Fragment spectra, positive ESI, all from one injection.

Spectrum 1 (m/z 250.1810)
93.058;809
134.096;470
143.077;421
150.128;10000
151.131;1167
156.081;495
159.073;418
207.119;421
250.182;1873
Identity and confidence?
Tentative composition C15H24NO2+. (p = 0.57). tR 220 s.
Annotated peaks: 134.096 C9H12N+; 150.128 C10H16N+; 250.182 precursor

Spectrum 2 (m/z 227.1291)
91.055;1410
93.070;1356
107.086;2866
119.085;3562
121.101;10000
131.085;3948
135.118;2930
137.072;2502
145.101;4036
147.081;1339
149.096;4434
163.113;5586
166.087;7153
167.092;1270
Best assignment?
C12H19O4+; most likely C12H18O4 as [M+H]+. No structure assigned. (p = 0.88). tR 222 s.
Annotated peaks: 91.055 C7H7+; 93.070 C7H9+; 107.086 C8H11+; 119.085 C9H11+; 121.101 C9H13+; 131.085 C10H11+; 135.118 C10H15+; 145.101 C11H13+; 147.081 C10H11O+; 149.096 C10H13O+; 163.113 C11H15O+
Possible structures for C12H18O4 [M+H]+ (probability): 12-hydroxyjasmonic acid, O=C(O)CC1CCC(=O)C1CC=CCCO 0.15; 5-[4-(5-oxooxolan-2-yl)butyl]oxolan-2-one, O=C1CCC(CCCCC2CCC(=O)O2)O1 0.10; 3-(2-oxo-1-oxaspiro[4.5]decan-4-yl)propanoic acid, O=C(O)CCC1CC(=O)OC12CCCCC2 0.03; not listed 0.72

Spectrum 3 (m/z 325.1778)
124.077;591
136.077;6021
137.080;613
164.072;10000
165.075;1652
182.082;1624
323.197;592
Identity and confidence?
Tentative composition C16H25N2O5+. The call may need more than this one scan. (p = 0.67). tR 223 s.
Annotated peaks: 124.077 C7H10NO+; 136.077 C8H10NO+; 164.072 C9H10NO2+; 182.082 C9H12NO3+

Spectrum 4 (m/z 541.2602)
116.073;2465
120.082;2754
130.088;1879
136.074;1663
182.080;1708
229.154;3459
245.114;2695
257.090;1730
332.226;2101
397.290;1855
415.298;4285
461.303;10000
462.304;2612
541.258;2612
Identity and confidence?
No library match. No confident formula. Precursor loses SO3 to 461.303. By mass alone: 116.073 C5H10NO2+. tR 224 s.

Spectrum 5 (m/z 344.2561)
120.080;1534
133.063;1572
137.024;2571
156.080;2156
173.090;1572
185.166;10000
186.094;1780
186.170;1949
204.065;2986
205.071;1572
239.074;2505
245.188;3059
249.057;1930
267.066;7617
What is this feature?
Tentative composition C17H34N3O4+. A better scan would help confirm this. tR 225 s.

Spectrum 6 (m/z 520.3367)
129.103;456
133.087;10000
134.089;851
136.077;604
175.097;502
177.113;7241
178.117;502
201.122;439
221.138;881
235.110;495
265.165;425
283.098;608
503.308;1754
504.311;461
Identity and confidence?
Likely undecaethylene glycol, OCCOCCOCCOCCOCCOCCOCCOCCOCCOCCOCCO (C22H46O12, [M+NH4]+). (p = 0.88). tR 226 s.
Annotated peaks: 133.087 C6H13O3+ (*CCOCCOCCO); 175.097 C8H15O4+; 177.113 C8H17O4+ (*CCOCCOCCOCCO); 221.138 C10H21O5+ (*CCOCCOCCOCCOCCO); 265.165 C12H25O6+ (*CCOCCOCCOCCOCCOCCO); 503.308 C22H47O12+
Possible structures for C22H46O12 [M+NH4]+ (probability): undecaethylene glycol, OCCOCCOCCOCCOCCOCCOCCOCCOCCOCCOCCO 0.88; not listed 0.12

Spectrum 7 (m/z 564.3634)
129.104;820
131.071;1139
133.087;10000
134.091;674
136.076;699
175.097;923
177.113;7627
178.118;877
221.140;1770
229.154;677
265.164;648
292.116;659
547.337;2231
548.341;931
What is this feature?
Likely dodecaethylene glycol, OCCOCCOCCOCCOCCOCCOCCOCCOCCOCCOCCOCCO (C24H50O13, [M+NH4]+). (p = 0.78). tR 236 s.
Annotated peaks: 131.071 C6H11O3+; 133.087 C6H13O3+ (*CCOCCOCCO); 175.097 C8H15O4+; 177.113 C8H17O4+ (*CCOCCOCCOCCO); 221.140 C10H21O5+ (*CCOCCOCCOCCOCCO); 265.164 C12H25O6+ (*CCOCCOCCOCCOCCOCCO); 547.337 C24H51O13+
Possible structures for C24H50O13 [M+NH4]+ (probability): dodecaethylene glycol, OCCOCCOCCOCCOCCOCCOCCOCCOCCOCCOCCOCCO 0.78; not listed 0.22

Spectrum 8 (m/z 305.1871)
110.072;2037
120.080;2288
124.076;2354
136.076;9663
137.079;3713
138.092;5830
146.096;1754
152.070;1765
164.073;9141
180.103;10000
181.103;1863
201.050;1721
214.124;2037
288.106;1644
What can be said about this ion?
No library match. Tentative formulas, best first: C17H25N2O3+ (72% of fragment height). Precursor loses C3H9NO2 to 214.124. tR 238 s.

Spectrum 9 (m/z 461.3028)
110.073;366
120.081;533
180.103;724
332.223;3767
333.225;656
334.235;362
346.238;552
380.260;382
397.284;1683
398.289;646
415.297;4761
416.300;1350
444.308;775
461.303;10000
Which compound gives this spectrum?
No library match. Tentative formulas, best first: C21H41N4O7+ (92% of fragment height). Precursor loses CH2O2 to 415.297, CH2O2 + H2O to 397.284. tR 242 s.

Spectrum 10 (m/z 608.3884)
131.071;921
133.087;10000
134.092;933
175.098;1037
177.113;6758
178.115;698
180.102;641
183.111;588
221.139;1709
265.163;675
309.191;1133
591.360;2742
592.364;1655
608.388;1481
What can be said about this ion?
Likely HO-PEG13-OH, OCCOCCOCCOCCOCCOCCOCCOCCOCCOCCOCCOCCOCCO (C26H54O14, [M+NH4]+). Likely class: Organooxygen compounds. (p = 0.71). tR 244 s.
Annotated peaks: 131.071 C6H11O3+; 133.087 C6H13O3+ (*CCOCCOCCO); 175.098 C8H15O4+; 177.113 C8H17O4+ (*CCOCCOCCOCCO); 221.139 C10H21O5+ (*CCOCCOCCOCCOCCO); 309.191 C14H29O7+ (*CCOCCOCCOCCOCCOCCOCCO); 591.360 C26H55O14+; 592.364 C25H54NO14+; 608.388 precursor
Possible structures for C26H54O14 [M+NH4]+ (probability): HO-PEG13-OH, OCCOCCOCCOCCOCCOCCOCCOCCOCCOCCOCCOCCOCCO 0.71; not listed 0.29

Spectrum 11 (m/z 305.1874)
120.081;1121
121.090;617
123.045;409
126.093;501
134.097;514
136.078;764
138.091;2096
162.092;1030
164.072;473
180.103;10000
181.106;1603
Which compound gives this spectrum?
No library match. Tentative formulas, best first: C17H25N2O3+ (84% of fragment height). If right, neutral C17H24N2O3, [M+H]+. Assuming C17H25N2O3+: peaks explained: 164.072 C9H10NO2+, 162.092 C10H12NO+, 138.091 C8H12NO+, 136.078 C8H10NO+, 134.097 C9H12N+, 126.093 C7H12NO+, 123.045 C7H7O2+, 120.081 C8H10N+. tR 246 s.

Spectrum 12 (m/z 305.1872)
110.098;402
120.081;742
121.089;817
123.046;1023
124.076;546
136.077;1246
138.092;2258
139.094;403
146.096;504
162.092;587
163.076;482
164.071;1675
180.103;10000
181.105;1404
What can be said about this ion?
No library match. Tentative formulas, best first: C17H25N2O3+ (84% of fragment height). tR 247 s.

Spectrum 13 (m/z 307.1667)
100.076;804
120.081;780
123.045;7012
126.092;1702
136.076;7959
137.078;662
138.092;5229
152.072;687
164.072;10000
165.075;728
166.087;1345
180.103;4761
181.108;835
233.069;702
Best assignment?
Tentative composition C16H23N2O4+. (p = 0.77). tR 248 s.
Annotated peaks: 100.076 C5H10NO+; 120.081 C8H10N+; 123.045 C7H7O2+; 126.092 C7H12NO+; 136.076 C8H10NO+; 138.092 C8H12NO+; 152.072 C8H10NO2+; 164.072 C9H10NO2+; 166.087 C9H12NO2+

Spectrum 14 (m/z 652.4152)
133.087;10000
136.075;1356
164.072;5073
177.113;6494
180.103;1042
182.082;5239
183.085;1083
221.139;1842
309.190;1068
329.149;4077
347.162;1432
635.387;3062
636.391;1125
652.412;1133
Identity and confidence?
Tentative composition C28H62NO15+. (p = 0.80). tR 250 s.
Annotated peaks: 133.087 C6H13O3+; 164.072 C9H10NO2+; 177.113 C8H17O4+; 182.082 C9H12NO3+; 221.139 C10H21O5+; 329.149 C12H25O10+; 635.387 C28H59O15+; 652.412 precursor

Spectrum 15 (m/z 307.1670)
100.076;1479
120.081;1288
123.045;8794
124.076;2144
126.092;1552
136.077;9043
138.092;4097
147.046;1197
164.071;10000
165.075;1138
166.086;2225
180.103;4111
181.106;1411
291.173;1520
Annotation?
Tentative composition C16H23N2O4+. A better scan would help confirm this. (p = 0.76). tR 251 s.
Annotated peaks: 100.076 C5H10NO+; 120.081 C8H10N+; 123.045 C7H7O2+; 124.076 C7H10NO+; 126.092 C7H12NO+; 136.077 C8H10NO+; 138.092 C8H12NO+; 147.046 C9H7O2+; 164.071 C9H10NO2+; 166.086 C9H12NO2+

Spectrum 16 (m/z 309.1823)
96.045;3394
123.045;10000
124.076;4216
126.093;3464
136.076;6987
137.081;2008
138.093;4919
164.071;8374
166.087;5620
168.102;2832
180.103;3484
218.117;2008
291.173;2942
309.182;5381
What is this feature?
Tentative composition C16H25N2O4+. (p = 0.80). tR 252 s.
Annotated peaks: 96.045 C5H6NO+; 123.045 C7H7O2+; 124.076 C7H10NO+; 126.093 C7H12NO+; 136.076 C8H10NO+; 138.093 C8H12NO+; 164.071 C9H10NO2+; 166.087 C9H12NO2+; 168.102 C9H14NO2+; 218.117 C13H16NO2+; 291.173 C16H23N2O3+; 309.182 precursor

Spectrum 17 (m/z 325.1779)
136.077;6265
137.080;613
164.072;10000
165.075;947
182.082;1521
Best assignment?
Tentative composition C16H25N2O5+. The call may need more than this one scan. (p = 0.67). tR 253 s.
Annotated peaks: 136.077 C8H10NO+; 164.072 C9H10NO2+; 182.082 C9H12NO3+

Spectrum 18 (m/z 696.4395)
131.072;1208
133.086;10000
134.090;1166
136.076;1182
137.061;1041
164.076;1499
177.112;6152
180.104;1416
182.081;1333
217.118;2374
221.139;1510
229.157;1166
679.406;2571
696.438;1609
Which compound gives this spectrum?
Likely HO-PEG15-OH, OCCOCCOCCOCCOCCOCCOCCOCCOCCOCCOCCOCCOCCOCCOCCO (C30H62O16, [M+NH4]+). (p = 0.88). tR 258 s.
Annotated peaks: 131.072 C6H11O3+; 133.086 C6H13O3+ (*CCOCCOCCO); 137.061 C8H9O2+; 177.112 C8H17O4+ (*CCOCCOCCOCCO); 182.081 C9H12NO3+; 221.139 C10H21O5+ (*CCOCCOCCOCCOCCO); 696.438 precursor
Possible structures for C30H62O16 [M+NH4]+ (probability): HO-PEG15-OH, OCCOCCOCCOCCOCCOCCOCCOCCOCCOCCOCCOCCOCCOCCOCCO 0.88; not listed 0.12

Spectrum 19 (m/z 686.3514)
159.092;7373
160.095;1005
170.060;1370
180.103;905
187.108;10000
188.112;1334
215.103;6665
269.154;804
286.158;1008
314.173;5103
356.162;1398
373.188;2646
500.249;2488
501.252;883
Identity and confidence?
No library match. No confident formula. tR 260 s.

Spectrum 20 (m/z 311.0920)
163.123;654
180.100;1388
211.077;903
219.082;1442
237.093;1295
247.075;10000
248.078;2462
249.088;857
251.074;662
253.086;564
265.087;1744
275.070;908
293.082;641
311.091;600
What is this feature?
C18H15O5+; most likely C18H14O5 as [M+H]+. No structure assigned. (p = 0.85). tR 263 s.
Annotated peaks: 211.077 C14H11O2+; 219.082 C16H11O+; 237.093 C16H13O2+; 247.075 C17H11O2+; 251.074 C16H11O3+; 253.086 C16H13O3+; 265.087 C17H13O3+; 275.070 C18H11O3+; 293.082 C18H13O4+; 311.091 precursor

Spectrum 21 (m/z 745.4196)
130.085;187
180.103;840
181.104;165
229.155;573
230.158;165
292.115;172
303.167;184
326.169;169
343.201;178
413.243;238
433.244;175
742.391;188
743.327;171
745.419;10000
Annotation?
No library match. No confident formula. tR 264 s.

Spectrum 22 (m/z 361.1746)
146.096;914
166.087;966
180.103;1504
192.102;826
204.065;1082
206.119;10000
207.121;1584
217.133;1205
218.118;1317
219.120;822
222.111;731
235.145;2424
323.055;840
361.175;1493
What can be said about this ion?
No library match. No confident formula. tR 270 s.

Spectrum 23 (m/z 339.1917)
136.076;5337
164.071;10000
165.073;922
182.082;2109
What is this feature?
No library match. Tentative formulas, best first: C17H27N2O5+ (90% of fragment height). tR 271 s.

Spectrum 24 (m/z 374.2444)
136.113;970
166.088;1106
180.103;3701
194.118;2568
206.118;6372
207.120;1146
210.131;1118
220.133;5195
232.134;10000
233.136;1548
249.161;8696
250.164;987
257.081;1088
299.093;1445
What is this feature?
C21H32N3O3+; most likely C21H31N3O3 as [M+H]+. No structure assigned. (p = 0.83). tR 274 s.
Annotated peaks: 136.113 C9H14N+; 166.088 C9H12NO2+; 194.118 C11H16NO2+; 206.118 C12H16NO2+; 210.131 C15H16N+; 220.133 C13H18NO2+; 232.134 C14H18NO2+; 249.161 C14H21N2O2+

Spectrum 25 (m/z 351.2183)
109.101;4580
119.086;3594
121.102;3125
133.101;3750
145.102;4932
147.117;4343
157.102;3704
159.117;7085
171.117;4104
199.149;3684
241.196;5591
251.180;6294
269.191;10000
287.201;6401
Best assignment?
C20H31O5+; most likely C20H30O5 as [M+H]+. No structure assigned. (p = 0.88). tR 278 s.
Annotated peaks: 109.101 C8H13+; 119.086 C9H11+; 121.102 C9H13+; 133.101 C10H13+; 145.102 C11H13+; 147.117 C11H15+; 157.102 C12H13+; 159.117 C12H15+; 171.117 C13H15+; 199.149 C15H19+; 241.196 C18H25+; 251.180 C19H23+; 269.191 C19H25O+; 287.201 C19H27O2+

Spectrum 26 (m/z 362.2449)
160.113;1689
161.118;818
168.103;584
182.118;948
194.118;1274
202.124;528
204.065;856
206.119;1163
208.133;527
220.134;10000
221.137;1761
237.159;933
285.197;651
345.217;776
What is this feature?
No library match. Tentative formulas, best first: C20H32N3O3+ (86% of fragment height). If right, neutral C20H31N3O3, [M+H]+. Assuming C20H32N3O3+: fragment formulas: 345.217 C20H29N2O3+, 285.197 C18H25N2O+, 237.159 C13H21N2O2+, 220.134 C13H18NO2+, 208.133 C12H18NO2+, 206.119 C12H16NO2+, 204.065 C11H10NO3+, 202.124 C13H16NO+, 194.118 C11H16NO2+, 182.118 C10H16NO2+, 168.103 C9H14NO2+, 160.113 C11H14N+. tR 278 s.

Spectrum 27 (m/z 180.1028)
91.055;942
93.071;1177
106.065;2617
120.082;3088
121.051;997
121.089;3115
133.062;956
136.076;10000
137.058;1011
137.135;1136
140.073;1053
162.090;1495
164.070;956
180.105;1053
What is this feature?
C10H14NO2+; most likely C10H13NO2 as [M+H]+. No structure assigned. (p = 0.82). tR 279 s.
Annotated peaks: 91.055 C7H7+; 93.071 C7H9+; 106.065 C7H8N+; 120.082 C8H10N+; 136.076 C8H10NO+; 140.073 C7H10NO2+; 164.070 C9H10NO2+
Possible structures for C10H13NO2 [M+H]+ (probability): CC(O)=C1CC(=O)C2=C1CCCN2 0.10; CC(=O)C1=C2CCCNC2=C(O)C1 0.09; not listed 0.81

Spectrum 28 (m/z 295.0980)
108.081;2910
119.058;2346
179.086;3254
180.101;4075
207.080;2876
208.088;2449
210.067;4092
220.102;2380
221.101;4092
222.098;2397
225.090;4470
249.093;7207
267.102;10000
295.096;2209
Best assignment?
The ion is C18H15O4+. Much of the strong signal is not assigned to this ion. tR 282 s.

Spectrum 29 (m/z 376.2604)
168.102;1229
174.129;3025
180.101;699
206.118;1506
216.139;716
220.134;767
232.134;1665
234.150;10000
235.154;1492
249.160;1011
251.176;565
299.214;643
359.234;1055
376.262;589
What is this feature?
C21H34N3O3+; most likely C21H33N3O3 as [M+H]+. No structure assigned. (p = 0.79). tR 282 s.
Annotated peaks: 168.102 C9H14NO2+; 174.129 C12H16N+; 206.118 C12H16NO2+; 216.139 C14H18NO+; 220.134 C13H18NO2+; 232.134 C14H18NO2+; 234.150 C14H20NO2+; 249.160 C14H21N2O2+; 251.176 C14H23N2O2+; 299.214 C19H27N2O+; 359.234 C21H31N2O3+; 376.262 precursor

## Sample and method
The study covers: Homo sapiens, Rattus norvegicus
MS platform: maXis
Preparation in this study: Stool extracts, C18 reversed-phase UHPLC, Bruker maXis Impact QTOF, positive polarity LC-MS/MS.
Method: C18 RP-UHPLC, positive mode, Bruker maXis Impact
Material: stool
Project: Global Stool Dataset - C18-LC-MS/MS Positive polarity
Keywords: Stool
